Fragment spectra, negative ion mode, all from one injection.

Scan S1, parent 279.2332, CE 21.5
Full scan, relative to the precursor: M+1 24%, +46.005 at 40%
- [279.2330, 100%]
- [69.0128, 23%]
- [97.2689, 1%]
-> Best ion formula, uncertain: C18H31O2-. A better scan would help confirm this. It comes off at 331 s.

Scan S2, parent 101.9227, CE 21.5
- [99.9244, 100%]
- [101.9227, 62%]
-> Likely inorganic or metal-containing ion. A better scan would help confirm this. Estimated probability 0.78. The spectrum may be mixed. It comes off at 331 s.

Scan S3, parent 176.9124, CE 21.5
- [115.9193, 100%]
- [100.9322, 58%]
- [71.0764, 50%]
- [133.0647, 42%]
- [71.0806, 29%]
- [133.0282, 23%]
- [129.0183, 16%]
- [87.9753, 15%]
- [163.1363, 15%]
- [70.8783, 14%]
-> Likely inorganic or metal-containing ion. Estimated probability 0.80. It comes off at 331 s.

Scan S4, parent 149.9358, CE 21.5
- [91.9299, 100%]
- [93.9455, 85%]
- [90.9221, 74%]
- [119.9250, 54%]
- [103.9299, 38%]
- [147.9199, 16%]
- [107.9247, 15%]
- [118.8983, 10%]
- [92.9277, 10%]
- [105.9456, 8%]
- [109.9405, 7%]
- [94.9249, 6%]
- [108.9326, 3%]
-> Likely inorganic or metal-containing ion. Estimated probability 0.80. It comes off at 332 s.

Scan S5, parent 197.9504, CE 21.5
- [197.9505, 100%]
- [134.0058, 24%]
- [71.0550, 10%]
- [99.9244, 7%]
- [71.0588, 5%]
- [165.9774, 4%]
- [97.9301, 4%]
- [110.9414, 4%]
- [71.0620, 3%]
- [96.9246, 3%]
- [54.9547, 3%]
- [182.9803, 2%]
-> Likely inorganic or metal-containing ion. A better scan would help confirm this. Estimated probability 0.78. It comes off at 332 s.

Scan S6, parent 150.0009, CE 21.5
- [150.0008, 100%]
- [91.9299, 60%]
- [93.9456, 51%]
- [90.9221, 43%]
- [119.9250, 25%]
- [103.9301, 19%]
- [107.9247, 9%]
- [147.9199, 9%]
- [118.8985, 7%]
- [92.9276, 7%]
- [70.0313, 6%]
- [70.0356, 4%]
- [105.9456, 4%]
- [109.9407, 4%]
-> Likely inorganic or metal-containing ion. Estimated probability 0.80. The spectrum may be mixed. It comes off at 331 s.

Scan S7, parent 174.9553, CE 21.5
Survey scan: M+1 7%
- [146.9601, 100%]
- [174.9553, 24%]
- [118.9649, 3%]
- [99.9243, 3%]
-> Likely inorganic or metal-containing ion. Estimated probability 0.80. It comes off at 332 s.

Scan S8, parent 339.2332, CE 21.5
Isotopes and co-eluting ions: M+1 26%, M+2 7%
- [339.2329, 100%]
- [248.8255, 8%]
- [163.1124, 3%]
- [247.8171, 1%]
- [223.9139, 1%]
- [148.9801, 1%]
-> Composition C23H31O2-; not identified further. It comes off at 331 s.

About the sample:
Organism: Solanum lycopersicum
Acquired on: Thermo Q Exactive Plus Orbitrap
Study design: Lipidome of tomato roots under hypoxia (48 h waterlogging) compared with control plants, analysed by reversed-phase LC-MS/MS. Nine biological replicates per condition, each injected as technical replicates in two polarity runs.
Method: C30 reversed phase, negative mode
Material: roots
Extract: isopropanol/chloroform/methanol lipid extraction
Treatment: control (no waterlogging)
Strain: Moneymaker
Dataset: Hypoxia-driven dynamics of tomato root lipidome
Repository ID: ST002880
